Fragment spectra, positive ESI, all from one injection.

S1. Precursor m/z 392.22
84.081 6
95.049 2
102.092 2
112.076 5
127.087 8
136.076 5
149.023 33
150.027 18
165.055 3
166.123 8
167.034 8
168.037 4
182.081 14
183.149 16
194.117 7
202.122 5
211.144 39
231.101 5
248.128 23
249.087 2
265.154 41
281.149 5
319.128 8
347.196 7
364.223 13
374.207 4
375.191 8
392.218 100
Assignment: By mass alone: 166.123 C10H16NO+, 136.076 C8H10NO+, 127.087 C6H11N2O+, 112.076 C6H10NO+, 84.081 C5H10N+. tR 3.3 min.

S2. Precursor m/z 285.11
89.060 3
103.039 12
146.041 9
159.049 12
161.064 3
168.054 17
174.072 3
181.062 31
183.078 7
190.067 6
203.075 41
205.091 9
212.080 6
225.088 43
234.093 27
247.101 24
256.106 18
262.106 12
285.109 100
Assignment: By mass alone: 103.039 C4H7O3+, 89.060 C4H9O2+. tR 3.3 min.

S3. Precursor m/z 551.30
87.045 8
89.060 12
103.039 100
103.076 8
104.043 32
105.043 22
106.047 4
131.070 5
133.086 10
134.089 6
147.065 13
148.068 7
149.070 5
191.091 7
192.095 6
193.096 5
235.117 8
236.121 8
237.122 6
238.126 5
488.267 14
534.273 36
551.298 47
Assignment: By mass alone: 133.086 C6H13O3+, 131.070 C6H11O3+, 103.076 C5H11O2+, 103.039 C4H7O3+, 89.060 C4H9O2+, 87.045 C4H7O2+. tR 3.3 min.

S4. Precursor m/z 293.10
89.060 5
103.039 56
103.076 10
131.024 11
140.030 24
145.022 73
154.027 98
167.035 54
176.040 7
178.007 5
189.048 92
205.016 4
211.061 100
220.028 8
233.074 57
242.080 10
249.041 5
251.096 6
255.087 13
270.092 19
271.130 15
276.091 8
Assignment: By mass alone: 103.076 C5H11O2+, 103.039 C4H7O3+. tR 3.3 min.

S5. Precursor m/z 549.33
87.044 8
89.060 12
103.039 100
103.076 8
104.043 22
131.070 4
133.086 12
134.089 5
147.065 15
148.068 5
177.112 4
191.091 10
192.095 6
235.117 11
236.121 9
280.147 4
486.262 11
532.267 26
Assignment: By mass alone: 133.086 C6H13O3+, 103.076 C5H11O2+, 103.039 C4H7O3+, 89.060 C4H9O2+, 87.044 C4H7O2+. tR 3.3 min.

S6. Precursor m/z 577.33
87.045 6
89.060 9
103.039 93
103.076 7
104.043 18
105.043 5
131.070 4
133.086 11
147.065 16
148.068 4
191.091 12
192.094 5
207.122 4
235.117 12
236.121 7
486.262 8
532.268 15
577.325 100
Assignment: By mass alone: 133.086 C6H13O3+, 103.076 C5H11O2+, 103.039 C4H7O3+, 89.060 C4H9O2+, 87.045 C4H7O2+. tR 3.3 min.

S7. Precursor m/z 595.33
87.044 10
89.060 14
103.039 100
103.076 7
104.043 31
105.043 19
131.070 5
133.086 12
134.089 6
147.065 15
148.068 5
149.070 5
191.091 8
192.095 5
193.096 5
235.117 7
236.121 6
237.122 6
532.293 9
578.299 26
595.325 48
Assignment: By mass alone: 133.086 C6H13O3+, 131.070 C6H11O3+, 103.076 C5H11O2+, 103.039 C4H7O3+, 89.060 C4H9O2+, 87.044 C4H7O2+. tR 3.4 min.

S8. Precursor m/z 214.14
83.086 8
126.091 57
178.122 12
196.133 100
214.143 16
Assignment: No annotation. tR 3.4 min.

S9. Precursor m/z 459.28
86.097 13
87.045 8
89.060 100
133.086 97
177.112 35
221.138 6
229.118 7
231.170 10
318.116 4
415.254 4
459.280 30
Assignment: By mass alone: 133.086 C6H13O3+, 89.060 C4H9O2+, 87.045 C4H7O2+, 86.097 C5H12N+. Often a marker: 133.086 (polyethylene glycol unit), 89.060 (polyethylene glycol unit); isomers are possible. tR 3.4 min.

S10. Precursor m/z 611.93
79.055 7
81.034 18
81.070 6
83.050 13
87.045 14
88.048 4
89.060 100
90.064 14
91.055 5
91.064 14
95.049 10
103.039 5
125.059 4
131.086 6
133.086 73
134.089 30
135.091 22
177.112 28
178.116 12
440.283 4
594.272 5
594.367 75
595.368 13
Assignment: By mass alone: 133.086 C6H13O3+, 131.086 C10H11+, 95.049 C6H7O+, 91.055 C7H7+, 89.060 C4H9O2+, 87.045 C4H7O2+, 83.050 C5H7O+, 81.070 C6H9+, 81.034 C5H5O+. Often a marker: 133.086 (polyethylene glycol unit), 89.060 (polyethylene glycol unit); isomers are possible. tR 3.4 min.

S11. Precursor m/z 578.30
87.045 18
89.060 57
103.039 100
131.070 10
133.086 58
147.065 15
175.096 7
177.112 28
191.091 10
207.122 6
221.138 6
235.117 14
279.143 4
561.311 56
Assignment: By mass alone: 133.086 C6H13O3+, 131.070 C6H11O3+, 103.039 C4H7O3+, 89.060 C4H9O2+, 87.045 C4H7O2+. Often a marker: 133.086 (polyethylene glycol unit), 89.060 (polyethylene glycol unit); isomers are possible. tR 3.4 min.

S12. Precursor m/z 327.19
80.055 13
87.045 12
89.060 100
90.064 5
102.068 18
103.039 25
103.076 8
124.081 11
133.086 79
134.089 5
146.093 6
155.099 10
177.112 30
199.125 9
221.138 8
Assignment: By mass alone: 133.086 C6H13O3+, 103.076 C5H11O2+, 103.039 C4H7O3+, 89.060 C4H9O2+, 87.045 C4H7O2+. Often a marker: 133.086 (polyethylene glycol unit), 89.060 (polyethylene glycol unit); isomers are possible. tR 3.5 min.

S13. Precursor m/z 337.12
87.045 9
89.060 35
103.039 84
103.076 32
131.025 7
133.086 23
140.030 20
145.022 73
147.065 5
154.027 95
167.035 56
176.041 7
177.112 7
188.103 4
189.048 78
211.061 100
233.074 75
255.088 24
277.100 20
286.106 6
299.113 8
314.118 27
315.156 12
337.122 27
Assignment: By mass alone: 133.086 C6H13O3+, 103.076 C5H11O2+, 103.039 C4H7O3+, 89.060 C4H9O2+, 87.045 C4H7O2+. Often a marker: 133.086 (polyethylene glycol unit), 89.060 (polyethylene glycol unit); isomers are possible. tR 3.5 min.

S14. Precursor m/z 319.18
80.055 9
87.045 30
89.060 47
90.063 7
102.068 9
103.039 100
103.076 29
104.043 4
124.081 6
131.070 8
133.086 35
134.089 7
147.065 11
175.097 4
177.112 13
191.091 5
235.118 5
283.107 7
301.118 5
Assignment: By mass alone: 133.086 C6H13O3+, 131.070 C6H11O3+, 103.076 C5H11O2+, 103.039 C4H7O3+, 89.060 C4H9O2+, 87.045 C4H7O2+. Often a marker: 133.086 (polyethylene glycol unit), 89.060 (polyethylene glycol unit); isomers are possible. tR 3.5 min.

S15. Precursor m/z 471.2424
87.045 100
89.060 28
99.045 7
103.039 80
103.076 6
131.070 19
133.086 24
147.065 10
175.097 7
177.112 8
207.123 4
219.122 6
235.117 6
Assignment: By mass alone: 133.086 C6H13O3+, 131.070 C6H11O3+, 103.076 C5H11O2+, 103.039 C4H7O3+, 99.045 C5H7O2+, 89.060 C4H9O2+, 87.045 C4H7O2+. Often a marker: 133.086 (polyethylene glycol unit), 89.060 (polyethylene glycol unit); isomers are possible. tR 3.5 min.

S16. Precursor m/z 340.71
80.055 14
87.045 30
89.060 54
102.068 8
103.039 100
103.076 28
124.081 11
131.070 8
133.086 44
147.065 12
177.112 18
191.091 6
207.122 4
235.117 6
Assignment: By mass alone: 133.086 C6H13O3+, 131.070 C6H11O3+, 103.076 C5H11O2+, 103.039 C4H7O3+, 89.060 C4H9O2+, 87.045 C4H7O2+. Often a marker: 133.086 (polyethylene glycol unit), 89.060 (polyethylene glycol unit); isomers are possible. tR 3.5 min.

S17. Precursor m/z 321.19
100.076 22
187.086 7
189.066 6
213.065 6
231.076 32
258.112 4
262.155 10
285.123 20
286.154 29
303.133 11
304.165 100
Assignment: By mass alone: 100.076 C5H10NO+. tR 3.6 min.

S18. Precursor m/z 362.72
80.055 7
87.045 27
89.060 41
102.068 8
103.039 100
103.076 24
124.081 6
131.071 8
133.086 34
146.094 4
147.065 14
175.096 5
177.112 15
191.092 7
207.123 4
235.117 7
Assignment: By mass alone: 133.086 C6H13O3+, 131.071 C6H11O3+, 103.076 C5H11O2+, 103.039 C4H7O3+, 89.060 C4H9O2+, 87.045 C4H7O2+. Often a marker: 133.086 (polyethylene glycol unit), 89.060 (polyethylene glycol unit); isomers are possible. tR 3.6 min.

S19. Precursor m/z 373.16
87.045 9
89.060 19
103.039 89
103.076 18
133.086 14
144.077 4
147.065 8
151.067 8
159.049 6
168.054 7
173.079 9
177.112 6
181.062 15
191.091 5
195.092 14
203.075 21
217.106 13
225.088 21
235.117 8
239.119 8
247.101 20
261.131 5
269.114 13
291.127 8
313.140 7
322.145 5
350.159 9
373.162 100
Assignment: By mass alone: 133.086 C6H13O3+, 103.076 C5H11O2+, 103.039 C4H7O3+, 89.060 C4H9O2+, 87.045 C4H7O2+. Often a marker: 133.086 (polyethylene glycol unit), 89.060 (polyethylene glycol unit); isomers are possible. tR 3.6 min.

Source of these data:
Sample origin: Homo sapiens
Acquired on: Q Exactive
Study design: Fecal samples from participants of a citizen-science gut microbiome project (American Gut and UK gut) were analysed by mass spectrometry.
Material: feces
Method: Q Exactive
Dataset: AMG SeedGrant
Keywords: fecal, American gut, uk gut
